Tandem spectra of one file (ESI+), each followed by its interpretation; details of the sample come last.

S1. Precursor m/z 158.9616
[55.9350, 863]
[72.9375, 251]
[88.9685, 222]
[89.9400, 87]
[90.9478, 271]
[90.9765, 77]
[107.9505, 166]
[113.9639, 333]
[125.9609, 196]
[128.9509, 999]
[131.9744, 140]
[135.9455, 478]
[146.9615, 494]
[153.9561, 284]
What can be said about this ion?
Reads as inorganic or metal-containing ion. (p = 0.80). tR 68 s.

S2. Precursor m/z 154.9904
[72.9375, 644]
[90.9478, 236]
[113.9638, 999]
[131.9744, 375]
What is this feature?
Reads as inorganic or metal-containing ion. (p = 0.80). tR 72 s.

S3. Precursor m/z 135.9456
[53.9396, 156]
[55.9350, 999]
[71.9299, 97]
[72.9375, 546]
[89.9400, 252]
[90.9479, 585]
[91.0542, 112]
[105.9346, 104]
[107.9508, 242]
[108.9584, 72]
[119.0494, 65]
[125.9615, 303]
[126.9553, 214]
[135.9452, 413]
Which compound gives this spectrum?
Reads as inorganic or metal-containing ion. (p = 0.80). tR 74 s.

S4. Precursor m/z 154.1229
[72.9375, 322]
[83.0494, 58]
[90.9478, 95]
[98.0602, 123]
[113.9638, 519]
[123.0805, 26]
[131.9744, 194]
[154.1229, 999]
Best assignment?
The ion is C9H16NO+. tR 75 s.

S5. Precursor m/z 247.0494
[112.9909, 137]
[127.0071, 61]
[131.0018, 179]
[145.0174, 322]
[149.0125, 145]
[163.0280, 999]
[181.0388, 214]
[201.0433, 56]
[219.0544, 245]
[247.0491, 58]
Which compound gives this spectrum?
Reads as metal adduct ion. (p = 0.93). tR 76 s.

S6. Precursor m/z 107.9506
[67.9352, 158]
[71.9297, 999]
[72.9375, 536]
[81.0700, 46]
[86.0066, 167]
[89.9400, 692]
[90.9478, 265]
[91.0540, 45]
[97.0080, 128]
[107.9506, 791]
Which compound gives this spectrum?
Reads as inorganic or metal-containing ion. (p = 0.80). tR 78 s.

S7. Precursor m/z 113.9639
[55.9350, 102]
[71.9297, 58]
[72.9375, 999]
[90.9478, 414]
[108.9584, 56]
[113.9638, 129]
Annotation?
Reads as inorganic or metal-containing ion. (p = 0.80). tR 78 s.

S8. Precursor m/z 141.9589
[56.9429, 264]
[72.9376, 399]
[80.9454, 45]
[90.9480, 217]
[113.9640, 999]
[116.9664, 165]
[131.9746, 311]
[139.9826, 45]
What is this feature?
Reads as inorganic or metal-containing ion. (p = 0.80). tR 86 s.

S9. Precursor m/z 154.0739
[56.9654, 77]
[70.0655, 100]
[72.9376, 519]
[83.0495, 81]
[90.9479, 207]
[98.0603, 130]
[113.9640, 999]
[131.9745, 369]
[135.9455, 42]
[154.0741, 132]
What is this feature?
Fragments with one fitting formula: 98.0603 C5H8NO+, 83.0495 C5H7O+. No confident formula. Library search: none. tR 87 s.

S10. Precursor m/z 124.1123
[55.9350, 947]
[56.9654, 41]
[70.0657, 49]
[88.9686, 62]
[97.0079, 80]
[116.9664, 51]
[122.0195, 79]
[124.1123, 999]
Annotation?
Best ion formula, uncertain: C8H14N+. Possibly formed in the source. tR 87 s.

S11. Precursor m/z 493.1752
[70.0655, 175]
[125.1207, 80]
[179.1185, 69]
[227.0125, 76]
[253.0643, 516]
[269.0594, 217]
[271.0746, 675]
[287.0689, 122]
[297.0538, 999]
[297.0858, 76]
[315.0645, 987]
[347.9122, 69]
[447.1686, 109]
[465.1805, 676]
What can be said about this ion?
Losses from the precursor: CO to 465.1805, CH2O2 to 447.1686. Fragments with one fitting formula: 70.0655 C4H8N+. No confident formula. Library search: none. tR 88 s.

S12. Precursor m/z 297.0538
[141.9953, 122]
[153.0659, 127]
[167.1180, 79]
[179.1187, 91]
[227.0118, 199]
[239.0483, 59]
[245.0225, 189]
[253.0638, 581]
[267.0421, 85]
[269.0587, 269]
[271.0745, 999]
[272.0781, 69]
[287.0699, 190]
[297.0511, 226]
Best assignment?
Probably not a sample metabolite as such: iron adduct ion, FeC11H17N2O4+. (p = 0.79). tR 88 s.

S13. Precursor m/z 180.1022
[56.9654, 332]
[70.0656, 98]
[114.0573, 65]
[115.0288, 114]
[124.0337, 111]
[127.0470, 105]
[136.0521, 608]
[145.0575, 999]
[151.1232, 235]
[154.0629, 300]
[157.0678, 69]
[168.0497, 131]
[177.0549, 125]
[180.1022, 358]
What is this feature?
Best ion formula, uncertain: C10H14NO2+. Much of the strong signal is not assigned to this ion. tR 89 s.

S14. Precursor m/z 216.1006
[54.9277, 57]
[72.0175, 45]
[73.8995, 46]
[123.9103, 53]
[144.0813, 216] (C10H10N+ (loss of CH5NaO2))
[157.0264, 999] (C8H6NaO2+ (loss of C3H9N))
[216.0999, 170] (C11H15NNaO2+ precursor)
Identity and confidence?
Best ion formula, uncertain: C11H15NNaO2+. This scan alone may not settle the call. (p = 0.84). tR 92 s.

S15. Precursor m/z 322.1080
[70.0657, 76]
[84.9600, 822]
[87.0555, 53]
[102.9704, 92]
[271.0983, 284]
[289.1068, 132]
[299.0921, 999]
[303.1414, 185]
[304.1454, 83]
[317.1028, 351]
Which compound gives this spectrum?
Probably not a sample metabolite as such: calcium adduct ion, CaC13H20N3O4+. (p = 0.53). tR 93 s.

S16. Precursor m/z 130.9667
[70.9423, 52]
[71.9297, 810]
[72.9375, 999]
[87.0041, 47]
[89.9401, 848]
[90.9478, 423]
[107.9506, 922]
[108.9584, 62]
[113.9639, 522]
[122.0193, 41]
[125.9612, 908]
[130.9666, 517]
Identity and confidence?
Reads as inorganic or metal-containing ion. (p = 0.80). tR 94 s.

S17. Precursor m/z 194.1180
[58.0657, 201] (C3H8N+ (loss of C8H8O2))
[84.9599, 68]
[91.9838, 21]
[107.0493, 22] (C7H7O+ (loss of C4H9NO))
[115.1569, 25]
[135.0443, 509] (C8H7O2+ (loss of C3H9N))
[139.1229, 53]
[188.9252, 41]
[194.1178, 999] (C11H16NO2+ precursor)
Which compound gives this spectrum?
Tentatively (4-carboxyphenyl)methyl-trimethylazanium, C[N+](C)(C)Cc1ccc(C(=O)O)cc1 (C11H16NO2, [M]+). (p = 0.56). tR 95 s.
Chance of each structure for C11H16NO2 [M]+: (4-carboxyphenyl)methyl-trimethylazanium, C[N+](C)(C)Cc1ccc(C(=O)O)cc1 0.56 | (3-carboxyphenyl)methyl-trimethylazanium, C[N+](C)(C)Cc1cccc(C(=O)O)c1 0.06 | not listed 0.38

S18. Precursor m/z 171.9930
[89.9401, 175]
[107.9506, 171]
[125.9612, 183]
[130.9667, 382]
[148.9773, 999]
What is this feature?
Reads as inorganic or metal-containing ion. (p = 0.80). tR 95 s.

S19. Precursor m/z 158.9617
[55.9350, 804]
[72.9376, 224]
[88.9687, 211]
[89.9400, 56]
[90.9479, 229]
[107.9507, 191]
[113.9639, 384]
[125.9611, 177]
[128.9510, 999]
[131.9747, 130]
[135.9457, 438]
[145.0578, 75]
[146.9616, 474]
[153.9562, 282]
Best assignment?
Reads as inorganic or metal-containing ion. (p = 0.80). tR 99 s.

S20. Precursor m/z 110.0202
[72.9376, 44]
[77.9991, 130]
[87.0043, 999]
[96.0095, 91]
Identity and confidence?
Probably not a sample metabolite as such: magnesium adduct ion, MgC2H4N3O+. (p = 0.92). tR 101 s.

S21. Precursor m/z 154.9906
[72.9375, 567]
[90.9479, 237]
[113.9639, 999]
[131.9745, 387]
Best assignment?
Reads as inorganic or metal-containing ion. (p = 0.80). tR 106 s.

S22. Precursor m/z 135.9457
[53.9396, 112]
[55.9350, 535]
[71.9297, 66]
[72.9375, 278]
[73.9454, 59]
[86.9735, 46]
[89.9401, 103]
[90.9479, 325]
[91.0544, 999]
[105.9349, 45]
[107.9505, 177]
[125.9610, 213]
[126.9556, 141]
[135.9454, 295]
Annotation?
Reads as inorganic or metal-containing ion. (p = 0.80). tR 107 s.

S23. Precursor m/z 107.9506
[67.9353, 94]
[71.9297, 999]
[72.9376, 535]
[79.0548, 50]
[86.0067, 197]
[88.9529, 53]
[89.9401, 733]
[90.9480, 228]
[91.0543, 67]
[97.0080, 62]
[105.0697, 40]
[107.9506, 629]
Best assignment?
Reads as inorganic or metal-containing ion. (p = 0.80). tR 108 s.

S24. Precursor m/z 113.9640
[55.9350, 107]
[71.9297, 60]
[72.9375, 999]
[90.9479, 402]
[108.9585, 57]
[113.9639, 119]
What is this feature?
Reads as inorganic or metal-containing ion. (p = 0.80). tR 108 s.

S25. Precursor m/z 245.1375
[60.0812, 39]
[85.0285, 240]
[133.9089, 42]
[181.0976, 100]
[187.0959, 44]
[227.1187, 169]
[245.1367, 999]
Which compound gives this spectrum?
Fragments with one fitting formula: 85.0285 C4H5O2+, 60.0812 C3H10N+. No confident formula. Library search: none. tR 119 s.

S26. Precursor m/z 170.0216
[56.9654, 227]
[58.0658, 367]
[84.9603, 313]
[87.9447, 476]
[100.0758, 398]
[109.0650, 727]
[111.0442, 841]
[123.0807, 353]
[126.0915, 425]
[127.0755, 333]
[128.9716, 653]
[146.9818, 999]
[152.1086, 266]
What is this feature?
The ion is C8H5NNaO2+. This ion alone may not settle the call. tR 120 s.

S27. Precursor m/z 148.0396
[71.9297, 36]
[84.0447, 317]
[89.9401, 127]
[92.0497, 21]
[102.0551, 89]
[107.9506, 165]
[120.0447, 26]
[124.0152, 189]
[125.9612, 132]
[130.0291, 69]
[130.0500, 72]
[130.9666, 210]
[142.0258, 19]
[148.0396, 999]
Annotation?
The ion is C8H6NO2+. This scan alone may not settle the call. tR 121 s.

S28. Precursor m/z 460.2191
[70.0653, 55] (C4H8N+)
[79.8999, 64]
[83.9183, 68]
[84.0810, 104] (C5H10N+)
[118.9500, 67]
[129.1025, 123] (C6H13N2O+)
[150.0651, 61]
[209.8921, 69]
[210.1215, 197] (C8H17N3NaO2+)
[460.2177, 999] (C20H31N5NaO6+ precursor)
What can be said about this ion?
Best ion formula, uncertain: C20H31N5NaO6+. This scan alone may not settle the call. (p = 0.71). tR 124 s.

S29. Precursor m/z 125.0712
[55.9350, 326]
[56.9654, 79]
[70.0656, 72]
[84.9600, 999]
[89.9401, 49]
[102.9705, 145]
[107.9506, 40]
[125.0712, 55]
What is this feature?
Best ion formula, uncertain: C6H9N2O+. Possibly formed in the source. Much of the strong signal is not assigned to this ion. tR 125 s.

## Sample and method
Species: Pseudomonas psychrophila
Acquired on: Q Exactive
Preparation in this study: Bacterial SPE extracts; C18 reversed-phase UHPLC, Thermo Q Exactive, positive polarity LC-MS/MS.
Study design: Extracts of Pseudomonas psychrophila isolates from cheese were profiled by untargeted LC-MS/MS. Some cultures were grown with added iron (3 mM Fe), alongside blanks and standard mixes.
Sample metadata: method: C18 RP, positive, Q Exactive
Data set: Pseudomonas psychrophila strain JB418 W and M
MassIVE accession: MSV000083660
